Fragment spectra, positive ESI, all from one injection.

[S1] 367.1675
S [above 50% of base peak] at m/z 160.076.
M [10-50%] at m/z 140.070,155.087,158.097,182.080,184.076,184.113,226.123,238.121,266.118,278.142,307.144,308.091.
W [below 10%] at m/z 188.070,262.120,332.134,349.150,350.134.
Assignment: Precursor loses C3H9N to 308.091, C2H4O2 to 307.144, C5H7NO3 to 238.121. Low-mass fragments fit 158.097 C11H12N+. tR 7.9 min.

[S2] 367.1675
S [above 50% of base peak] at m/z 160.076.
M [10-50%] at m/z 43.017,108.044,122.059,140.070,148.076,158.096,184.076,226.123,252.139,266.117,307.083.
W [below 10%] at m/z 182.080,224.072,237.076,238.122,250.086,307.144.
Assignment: Peaks explained: 226.123 C15H16NO+, 160.076 C10H10NO+, 158.096 C11H12N+, 140.070 C7H10NO2+, 108.044 C6H6NO+, 43.017 C2H3O+. Ion formula probably C21H23N2O4+. tR 7.9 min.

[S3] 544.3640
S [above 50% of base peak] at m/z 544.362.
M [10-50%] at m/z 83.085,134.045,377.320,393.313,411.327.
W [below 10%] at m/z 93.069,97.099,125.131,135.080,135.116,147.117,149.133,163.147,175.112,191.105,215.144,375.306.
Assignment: Ion formula probably C32H50NO6+. tR 7.9 min.

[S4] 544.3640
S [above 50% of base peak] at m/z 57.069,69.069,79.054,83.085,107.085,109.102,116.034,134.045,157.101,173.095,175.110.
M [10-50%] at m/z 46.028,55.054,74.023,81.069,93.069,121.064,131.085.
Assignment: Fragment formulas: 175.110 C12H15O+, 157.101 C12H13+, 109.102 C8H13+, 69.069 C5H9+. Likely formula C32H49NO6 ([M+H]+, ion C32H50NO6+). tR 7.9 min.

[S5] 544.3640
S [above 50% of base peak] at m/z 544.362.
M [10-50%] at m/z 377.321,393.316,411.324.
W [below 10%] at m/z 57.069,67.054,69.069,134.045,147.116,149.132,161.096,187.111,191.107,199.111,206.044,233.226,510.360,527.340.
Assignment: Likely formula C32H49NO6 ([M+H]+, ion C32H50NO6+). A better scan would help confirm this. tR 8.0 min.

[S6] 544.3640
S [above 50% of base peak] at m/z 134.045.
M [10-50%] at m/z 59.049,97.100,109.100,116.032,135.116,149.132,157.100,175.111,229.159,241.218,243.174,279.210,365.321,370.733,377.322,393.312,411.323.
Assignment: Likely formula C32H49NO6 ([M+H]+, ion C32H50NO6+). A better scan would help confirm this. tR 8.0 min.

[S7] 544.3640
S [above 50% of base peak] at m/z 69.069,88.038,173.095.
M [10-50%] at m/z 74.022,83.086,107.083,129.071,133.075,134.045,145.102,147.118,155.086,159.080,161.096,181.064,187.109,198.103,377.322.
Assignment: Likely formula C32H49NO6 ([M+H]+, ion C32H50NO6+). A better scan would help confirm this. tR 8.0 min.

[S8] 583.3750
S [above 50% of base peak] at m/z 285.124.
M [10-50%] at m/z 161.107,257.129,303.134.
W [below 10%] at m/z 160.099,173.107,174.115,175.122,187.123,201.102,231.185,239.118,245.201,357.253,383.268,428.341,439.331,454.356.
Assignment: Low-mass fragments fit 161.107 C10H13N2+. Candidate ion formulas, none certain: C27H56N2O9P+, score 0.30; C34H51N2O6+, score 0.11. tR 8.0 min.

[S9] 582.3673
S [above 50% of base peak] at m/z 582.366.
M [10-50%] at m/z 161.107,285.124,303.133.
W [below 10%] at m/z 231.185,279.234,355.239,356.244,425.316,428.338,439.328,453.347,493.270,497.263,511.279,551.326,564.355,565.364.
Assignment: No confident match or formula. tR 8.0 min.

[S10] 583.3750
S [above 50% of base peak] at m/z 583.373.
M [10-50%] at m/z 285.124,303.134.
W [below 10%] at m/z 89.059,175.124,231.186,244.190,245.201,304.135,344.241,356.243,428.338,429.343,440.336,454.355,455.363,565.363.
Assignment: Candidate ion formulas, none certain: C27H56N2O9P+, score 0.38; C34H51N2O6+, score 0.37; C32H52N2NaO6+, score 0.25. tR 8.1 min.

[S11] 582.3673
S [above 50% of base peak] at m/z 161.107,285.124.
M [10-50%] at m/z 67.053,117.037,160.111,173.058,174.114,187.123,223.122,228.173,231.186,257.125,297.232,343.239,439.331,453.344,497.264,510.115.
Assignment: Low-mass fragments fit 160.111 C11H14N+. tR 8.1 min.

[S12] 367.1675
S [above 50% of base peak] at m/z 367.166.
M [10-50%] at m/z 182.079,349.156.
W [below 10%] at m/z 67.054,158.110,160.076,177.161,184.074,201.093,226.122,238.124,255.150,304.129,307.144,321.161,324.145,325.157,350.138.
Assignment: Precursor loses NH3 to 350.138, H2O to 349.156, C2H4O2 to 307.144, C5H7NO3 to 238.124. [M+H]+ of C21H22N2O4; best candidate, uncertain: Speradine a, CC(=O)C1=C(O)C2C3C4C(=O)N(C)c5cccc(c54)CC3C(C)(C)N2C1=O. tR 8.2 min.
Possible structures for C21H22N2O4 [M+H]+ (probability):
  Speradine a, CC(=O)C1=C(O)C2C3C4C(=O)N(C)c5cccc(c54)CC3C(C)(C)N2C1=O (65%)
  none of these (35%)

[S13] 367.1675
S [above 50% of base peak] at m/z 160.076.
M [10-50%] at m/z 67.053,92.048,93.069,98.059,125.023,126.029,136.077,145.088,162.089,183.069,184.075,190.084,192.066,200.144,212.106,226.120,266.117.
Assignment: Fragments: 212.106 C14H14NO+, 200.144 C14H18N+, 184.075 C12H10NO+, 160.076 C10H10NO+, 98.059 C5H8NO+, 67.053 C5H7+. Likely formula C21H22N2O4 ([M+H]+, ion C21H23N2O4+). tR 8.2 min.

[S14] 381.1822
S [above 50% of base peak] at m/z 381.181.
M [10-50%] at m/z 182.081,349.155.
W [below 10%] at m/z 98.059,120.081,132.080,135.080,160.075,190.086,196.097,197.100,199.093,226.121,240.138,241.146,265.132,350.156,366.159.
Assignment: Precursor loses CH4O to 349.155. Likely formula C22H24N2O4 ([M+H]+, ion C22H25N2O4+). tR 8.2 min.

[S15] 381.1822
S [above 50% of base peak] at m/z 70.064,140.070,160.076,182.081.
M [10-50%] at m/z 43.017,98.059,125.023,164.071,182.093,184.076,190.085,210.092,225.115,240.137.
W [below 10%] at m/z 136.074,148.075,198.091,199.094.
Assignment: Likely formula C22H24N2O4 ([M+H]+, ion C22H25N2O4+). tR 8.2 min.

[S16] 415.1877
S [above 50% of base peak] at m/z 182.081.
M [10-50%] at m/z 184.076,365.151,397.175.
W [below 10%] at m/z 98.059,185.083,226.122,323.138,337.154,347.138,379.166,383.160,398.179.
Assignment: Precursor loses H2O to 397.175. Candidate ion formulas, none certain: C22H27N2O6+, score 0.86. The first would be C22H26N2O6 as [M+H]+. tR 8.2 min.

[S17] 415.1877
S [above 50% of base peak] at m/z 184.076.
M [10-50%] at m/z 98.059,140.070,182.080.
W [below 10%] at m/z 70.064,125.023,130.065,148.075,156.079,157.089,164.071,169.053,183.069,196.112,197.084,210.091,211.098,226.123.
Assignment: Low-mass fragments fit 125.023 C6H5O3+, 70.064 C4H8N+. Candidate ion formulas, none certain: C22H27N2O6+, score 0.39. tR 8.2 min.

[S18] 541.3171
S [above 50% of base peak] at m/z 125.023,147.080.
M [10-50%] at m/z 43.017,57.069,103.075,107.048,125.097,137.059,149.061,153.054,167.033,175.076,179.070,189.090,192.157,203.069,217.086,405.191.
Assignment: Fragment formulas: 217.086 C13H13O3+, 147.080 C10H11O+, 125.023 C6H5O3+, 57.069 C4H9+. [M+H]+ of C32H44O7; best candidate, uncertain: Ciclesonide, CC(C)C(=O)OCC(=O)C12OC(C3CCCCC3)OC1CC1C3CCC4=CC(=O)C=CC4(C)C3C(O)CC12C. tR 8.2 min.

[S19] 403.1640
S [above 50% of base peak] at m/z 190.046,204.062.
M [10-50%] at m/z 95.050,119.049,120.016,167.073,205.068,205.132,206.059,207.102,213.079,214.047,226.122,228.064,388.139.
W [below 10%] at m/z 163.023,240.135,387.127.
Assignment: Likely formula C22H24N2O4 ([M+Na]+, ion C22H24N2NaO4+). A better scan would help confirm this. tR 8.2 min.

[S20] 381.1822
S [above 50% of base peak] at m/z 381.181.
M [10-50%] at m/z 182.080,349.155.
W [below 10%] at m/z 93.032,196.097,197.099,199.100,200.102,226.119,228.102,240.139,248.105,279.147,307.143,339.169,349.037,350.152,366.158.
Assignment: Likely formula C22H24N2O4 ([M+H]+, ion C22H25N2O4+). tR 8.2 min.

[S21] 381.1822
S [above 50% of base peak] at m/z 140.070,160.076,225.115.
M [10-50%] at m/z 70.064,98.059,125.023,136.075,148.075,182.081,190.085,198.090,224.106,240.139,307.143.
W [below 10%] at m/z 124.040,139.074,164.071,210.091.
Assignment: Likely formula C22H24N2O4 ([M+H]+, ion C22H25N2O4+). tR 8.2 min.

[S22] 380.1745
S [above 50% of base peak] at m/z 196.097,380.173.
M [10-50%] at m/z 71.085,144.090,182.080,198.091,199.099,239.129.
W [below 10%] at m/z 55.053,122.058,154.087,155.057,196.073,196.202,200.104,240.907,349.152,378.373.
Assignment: Low-mass fragments fit 154.087 C8H12NO2+, 71.085 C5H11+, 55.053 C4H7+. tR 8.2 min.

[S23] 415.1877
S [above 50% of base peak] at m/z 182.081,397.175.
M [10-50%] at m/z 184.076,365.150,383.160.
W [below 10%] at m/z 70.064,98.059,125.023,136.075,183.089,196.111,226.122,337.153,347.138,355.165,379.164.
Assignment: Precursor loses H2O to 397.175, CH4O to 383.160. Candidate ion formulas, none certain: C22H27N2O6+, score 0.85. The first would be C22H26N2O6 as [M+H]+. tR 8.3 min.

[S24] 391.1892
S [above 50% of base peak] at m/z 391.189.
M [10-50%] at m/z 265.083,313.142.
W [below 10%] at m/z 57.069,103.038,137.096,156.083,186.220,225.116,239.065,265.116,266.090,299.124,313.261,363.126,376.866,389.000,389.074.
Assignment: Ion formula probably C23H28NaO4+. This ion alone may not settle the call. tR 8.3 min.

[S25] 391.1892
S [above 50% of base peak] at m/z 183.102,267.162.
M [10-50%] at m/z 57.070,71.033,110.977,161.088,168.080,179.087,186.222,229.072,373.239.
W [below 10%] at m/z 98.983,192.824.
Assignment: Ion formula probably C23H28NaO4+. This ion alone may not settle the call. Some main peaks are unassigned, so the spectrum may be mixed. tR 8.3 min.

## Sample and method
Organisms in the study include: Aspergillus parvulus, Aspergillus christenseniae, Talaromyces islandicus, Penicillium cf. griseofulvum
Acquired on: 6545 Q-TOF LC/MS
Study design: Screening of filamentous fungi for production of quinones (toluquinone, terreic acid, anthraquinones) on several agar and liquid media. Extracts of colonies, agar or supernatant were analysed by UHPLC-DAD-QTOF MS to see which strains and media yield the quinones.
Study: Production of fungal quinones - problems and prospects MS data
